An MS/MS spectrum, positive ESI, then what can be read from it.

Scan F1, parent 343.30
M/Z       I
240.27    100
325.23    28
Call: Best ion formula, uncertain: C19H39N2O3+. This scan alone may not settle the call. It comes off at 1981 s. CE 35.

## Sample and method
Listed for the study as a whole: Physcomitrium patens, blank sample
Instrument: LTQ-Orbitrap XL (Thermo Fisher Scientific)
Sample metadata: tissue: gametophore; strain: Gransden; organism: Physcomitrium patens
Title: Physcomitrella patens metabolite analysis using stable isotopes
